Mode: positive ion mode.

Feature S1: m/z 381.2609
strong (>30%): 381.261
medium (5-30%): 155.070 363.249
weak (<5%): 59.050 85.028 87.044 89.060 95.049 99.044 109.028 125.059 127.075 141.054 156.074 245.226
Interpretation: Formula candidates: C20H38NaO5+ (score 0.22, explains 94%). Neutral losses: H2O to 363.249. By mass alone: 87.044 C4H7O2+, 85.028 C4H5O2+. tR 4.0 min.

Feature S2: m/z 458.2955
strong (>30%): 89.060 [C4H9O2+] 103.039 [C4H7O3+]
medium (5-30%): 55.055 [C4H7+] 59.050 [C3H7O+] 69.069 [C5H9+] 87.044 [C4H7O2+] 101.096 [C6H13O+] 103.075 [C5H11O2+] 128.936 131.071 [C6H11O3+] 133.086 [C6H13O3+] 145.122 [C8H17O2+] 147.065 [C6H11O4+] 352.259 441.267
weak (<5%): 69.089
Interpretation: Tentatively CCCCOCCOCCOCCOCCOCCOCCOCCOCC(=O)O (C20H40O10, [M+NH4]+). Likely class: Carboxylic acids and derivatives. tR 3.9 min.
Structure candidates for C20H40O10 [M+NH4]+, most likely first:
  CCCCOCCOCCOCCOCCOCCOCCOCCOCC(=O)O (0.66)
  something else (0.34)

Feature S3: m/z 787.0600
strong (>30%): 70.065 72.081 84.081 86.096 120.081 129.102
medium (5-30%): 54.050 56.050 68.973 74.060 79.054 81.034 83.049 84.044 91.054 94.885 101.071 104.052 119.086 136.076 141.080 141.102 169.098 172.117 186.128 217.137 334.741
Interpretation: By mass alone: 120.081 C8H10N+, 119.086 C9H11+, 101.071 C4H9N2O+, 91.054 C7H7+, 86.096 C5H12N+, 84.081 C5H10N+, 84.044 C4H6NO+, 83.049 C5H7O+, 81.034 C5H5O+, 79.054 C6H7+, 74.060 C3H8NO+, 72.081 C4H10N+, 70.065 C4H8N+, 56.050 C3H6N+. Often a marker: 120.081 (phenylalanine immonium), 86.096 (leucine or isoleucine immonium), 84.081 (lysine or pipecolate immonium); isomers are possible. tR 4.0 min.

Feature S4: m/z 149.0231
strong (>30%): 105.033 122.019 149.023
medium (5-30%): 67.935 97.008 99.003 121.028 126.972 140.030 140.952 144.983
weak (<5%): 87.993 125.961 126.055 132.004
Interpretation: Tentative composition C8H5O3+. A better scan would help confirm this. tR 4.5 min.

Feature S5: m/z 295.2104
strong (>30%): 89.060 [C4H9O2+] 133.065 [C9H9O+] 134.068
medium (5-30%): 57.070 [C4H9+] 95.859 101.096 [C6H13O+] 133.086 [C6H13O3+] 212.947 283.135
Interpretation: Tentative composition C14H31O6+. tR 3.6 min.
Structure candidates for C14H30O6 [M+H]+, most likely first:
  2-[2-[2-[2-(2-butoxyethoxy)ethoxy]ethoxy]ethoxy]ethanol, CCCCOCCOCCOCCOCCOCCO (0.46)
  something else (0.54)

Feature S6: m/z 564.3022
strong (>30%): 70.065 [C4H8N+] 82.065 [C5H8N+] 84.081 [C5H10N+] 137.071 [C7H9N2O+] 140.071 [C7H10NO2+] 185.092 [C8H13N2O3+] 207.076 [C10H11N2O3+] 243.170 [C12H23N2O3+] 322.139 [C15H20N3O5+] 324.155 [C15H22N3O5+] 433.208 [C21H29N4O6+] 564.302 [precursor]
medium (5-30%): 112.075 [C6H10NO+] 116.070 [C5H10NO2+] 121.076 [C7H9N2+] 165.066 [C8H9N2O2+] 165.139 [C10H17N2+] 167.081 [C8H11N2O2+] 168.066 [C8H10NO3+] 196.061 [C9H10NO4+] 209.129 [C11H17N2O2+] 213.087 [C9H13N2O4+] 225.087 [C10H13N2O4+] 278.150 [C14H20N3O3+] 294.144 [C14H20N3O4+] 434.209
weak (<5%): 238.155 [C12H20N3O2+] 467.251
Interpretation: Tentatively CCC(C)C1NC(=O)C2CCCCN2C(=O)C2CCCN2C(=O)CC(C(=O)O)NC(=O)C2CC(CCN2)OC1=O or a related isomer (C27H41N5O8, [M+H]+). tR 3.2 min.
Structure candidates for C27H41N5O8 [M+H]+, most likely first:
  CCC(C)C1NC(=O)C2CCCCN2C(=O)C2CCCN2C(=O)CC(C(=O)O)NC(=O)C2CC(CCN2)OC1=O (0.23)
  something else (0.77)

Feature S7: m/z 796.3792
strong (>30%): 155.070 [C8H11O3+]
medium (5-30%): 95.049 [C6H7O+] 99.044 [C5H7O2+] 141.054 [C7H9O3+] 173.081 [C8H13O4+]
weak (<5%): 57.018 71.049 81.034 [C5H5O+] 109.028 111.044 [C6H7O2+] 125.059 361.811 525.430
Interpretation: C32H62NO21+; most likely C32H58O21 as [M+NH4]+. No structure assigned. tR 3.0 min.

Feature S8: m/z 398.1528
strong (>30%): 253.079 [C15H13N2S+] 398.153 [precursor]
medium (5-30%): 172.096 [C8H14NO3+] 221.107 [C15H13N2+] 254.082 279.095 [C17H15N2S+]
weak (<5%): 59.050 89.059 197.081 210.037 290.962 367.430
Interpretation: [M+H]+ of C21H23N3O3S, probably O=C(O)COCCN1CCN(C2=Nc3ccccc3Sc3ccccc32)CC1. Likely class: Benzothiazepines. tR 3.6 min.
Structure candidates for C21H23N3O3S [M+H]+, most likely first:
  O=C(O)COCCN1CCN(C2=Nc3ccccc3Sc3ccccc32)CC1 (0.74)
  something else (0.26)

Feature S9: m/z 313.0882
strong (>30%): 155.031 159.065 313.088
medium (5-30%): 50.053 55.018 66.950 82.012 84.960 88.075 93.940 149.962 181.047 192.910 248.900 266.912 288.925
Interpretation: C12H18NaO8+; most likely C12H18O8 as [M+Na]+. No structure assigned. tR 3.5 min.

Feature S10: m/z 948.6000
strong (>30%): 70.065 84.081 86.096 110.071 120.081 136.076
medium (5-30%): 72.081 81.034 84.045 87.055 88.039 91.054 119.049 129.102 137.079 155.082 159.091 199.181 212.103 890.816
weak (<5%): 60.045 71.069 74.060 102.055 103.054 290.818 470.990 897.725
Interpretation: By mass alone: 159.091 C10H11N2+, 120.081 C8H10N+, 91.054 C7H7+, 88.039 C3H6NO2+, 87.055 C3H7N2O+, 86.096 C5H12N+, 84.081 C5H10N+, 84.045 C4H6NO+, 81.034 C5H5O+, 72.081 C4H10N+, 70.065 C4H8N+. Often a marker: 120.081 (phenylalanine immonium), 91.054 (benzyl or tropylium), 86.096 (leucine or isoleucine immonium); isomers are possible. tR 4.7 min.

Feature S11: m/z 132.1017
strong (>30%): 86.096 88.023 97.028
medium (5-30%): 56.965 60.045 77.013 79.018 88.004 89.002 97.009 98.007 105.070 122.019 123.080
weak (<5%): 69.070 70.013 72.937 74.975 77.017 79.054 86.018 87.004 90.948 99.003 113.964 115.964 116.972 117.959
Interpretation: C6H14NO2+; most likely C6H13NO2 as [M+H]+. No structure assigned. Some main peaks are unassigned, so the spectrum may be mixed. tR 4.1 min.

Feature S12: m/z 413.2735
strong (>30%): 59.050 [C3H7O+] 89.060 [C4H9O2+] 133.086 [C6H13O3+]
medium (5-30%): 80.983 101.060 [C5H9O2+] 103.075 [C5H11O2+] 141.091 [C8H13O2+]
weak (<5%): 86.096 107.070 [C4H11O3+]
Interpretation: C19H41O9+; most likely C19H40O9 as [M+H]+. No structure assigned. Likely class: Organooxygen compounds. tR 3.2 min.

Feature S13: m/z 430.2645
strong (>30%): 89.060 [C4H9O2+] 103.039 [C4H7O3+] 133.086 [C6H13O3+]
medium (5-30%): 59.050 [C3H7O+] 87.044 [C4H7O2+] 93.045 103.075 [C5H11O2+] 117.055 [C5H9O3+] 147.064 [C6H11O4+]
weak (<5%): 70.065 86.096 164.989 173.840 277.776
Interpretation: Tentatively CCOC(=O)COCCOCCOCCOCCOCCOCCOCCO (C18H36O10, [M+NH4]+). Likely class: Carboxylic acids and derivatives. tR 3.0 min.
Structure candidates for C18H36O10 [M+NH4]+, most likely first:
  CCOC(=O)COCCOCCOCCOCCOCCOCCOCCO (0.66)
  COC(=O)CCOCCOCCOCCOCCOCCOCCOCCO (0.05)
  something else (0.29)

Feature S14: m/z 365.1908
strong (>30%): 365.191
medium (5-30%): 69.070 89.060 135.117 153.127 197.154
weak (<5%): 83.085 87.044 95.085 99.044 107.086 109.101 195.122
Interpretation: By mass alone: 153.127 C10H17O+, 135.117 C10H15+, 109.101 C8H13+, 107.086 C8H11+, 99.044 C5H7O2+, 95.085 C7H11+, 89.060 C4H9O2+, 87.044 C4H7O2+, 83.085 C6H11+, 69.070 C5H9+. Often a marker: 89.060 (polyethylene glycol unit); isomers are possible. tR 4.2 min.

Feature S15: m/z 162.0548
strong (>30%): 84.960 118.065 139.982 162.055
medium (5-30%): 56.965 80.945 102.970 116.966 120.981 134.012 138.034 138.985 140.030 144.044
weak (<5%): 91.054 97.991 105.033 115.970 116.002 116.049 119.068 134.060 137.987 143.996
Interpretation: Tentatively Indole-3-carboxylic acid, O=C(O)c1c[nH]c2ccccc12 or a related isomer (C9H7NO2, [M+H]+). Some main peaks are unassigned, so the spectrum may be mixed. tR 2.9 min.

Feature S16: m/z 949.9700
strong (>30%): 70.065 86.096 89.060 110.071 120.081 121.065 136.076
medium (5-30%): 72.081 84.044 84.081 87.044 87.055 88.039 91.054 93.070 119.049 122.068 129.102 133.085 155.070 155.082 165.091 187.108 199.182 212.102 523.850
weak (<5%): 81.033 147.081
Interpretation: By mass alone: 155.070 C8H11O3+, 136.076 C8H10NO+, 129.102 C6H13N2O+, 121.065 C8H9O+, 120.081 C8H10N+, 93.070 C7H9+, 91.054 C7H7+, 89.060 C4H9O2+, 88.039 C3H6NO2+, 87.055 C3H7N2O+, 87.044 C4H7O2+, 86.096 C5H12N+, 84.081 C5H10N+, 84.044 C4H6NO+, 72.081 C4H10N+, 70.065 C4H8N+. Often a marker: 136.076 (tyrosine immonium), 120.081 (phenylalanine immonium), 89.060 (polyethylene glycol unit); isomers are possible. tR 4.5 min.

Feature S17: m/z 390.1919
strong (>30%): 149.023 193.072 [C8H9N4O2+] 322.129 [C17H16N5O2+ loss of C5H8] 390.192 [precursor]
medium (5-30%): 71.086 [C5H11+] 167.034 192.064 198.128 [C14H16N+]
weak (<5%): 57.070 [C4H9+] 118.972 130.065 136.843 191.056
Interpretation: Tentatively Roquefortine C, C=CC(C)(C)C12CC3C(O)=NC(=Cc4cnc[nH]4)C(=O)N3C1Nc1ccccc12 or a related isomer (C22H23N5O2, [M+H]+). tR 4.1 min.
Structure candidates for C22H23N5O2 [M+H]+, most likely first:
  Roquefortine C, C=CC(C)(C)C12CC3C(O)=NC(=Cc4cnc[nH]4)C(=O)N3C1Nc1ccccc12 (0.30)
  CC(C)=CCn1cc(CC2NC(=O)C(=Cc3cnc[nH]3)NC2=O)c2ccccc21 (0.07)
  something else (0.63)

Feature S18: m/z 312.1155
strong (>30%): 221.107 [C15H13N2+ loss of C2H5NOS] 264.149 [C17H18N3+ loss of OS] 312.116 [precursor]
medium (5-30%): 59.050 [C3H7O+] 70.065 [C4H8N+] 103.075 195.091 [C13H11N2+] 265.152
weak (<5%): 89.060 117.091 133.085 161.117 192.910 198.036 222.111 247.122 248.900 257.746 266.909 269.073 288.928 295.210 304.991
Interpretation: [M+H]+ of C17H17N3OS, probably 6-piperazin-1-ylbenzo[b][1,4]benzothiazepine 11-oxide, O=S1c2ccccc2N=C(N2CCNCC2)c2ccccc21. Likely class: Benzothiazepines. tR 3.1 min.
Structure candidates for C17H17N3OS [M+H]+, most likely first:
  6-piperazin-1-ylbenzo[b][1,4]benzothiazepine 11-oxide, O=S1c2ccccc2N=C(N2CCNCC2)c2ccccc21 (0.75)
  something else (0.25)

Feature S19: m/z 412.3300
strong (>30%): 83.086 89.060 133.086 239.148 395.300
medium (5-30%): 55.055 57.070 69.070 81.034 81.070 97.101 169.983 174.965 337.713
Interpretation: By mass alone: 97.101 C7H13+, 89.060 C4H9O2+, 83.086 C6H11+, 81.070 C6H9+, 81.034 C5H5O+, 69.070 C5H9+, 57.070 C4H9+, 55.055 C4H7+. Often a marker: 89.060 (polyethylene glycol unit); isomers are possible. tR 4.3 min.

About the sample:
Organism: Homo sapiens
Mass spectrometer: Q Exactive
Preparation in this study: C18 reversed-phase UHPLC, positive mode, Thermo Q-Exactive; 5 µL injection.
Study design: Human samples (likely saliva cortisol series) collected at several times of day and profiled by untargeted LC-MS as part of a SEED project. The design supports comparing collection time points within the same subject.
Time: 19:00
Method: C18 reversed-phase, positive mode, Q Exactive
Title: SEED - - part 1 Jan 2018
Repository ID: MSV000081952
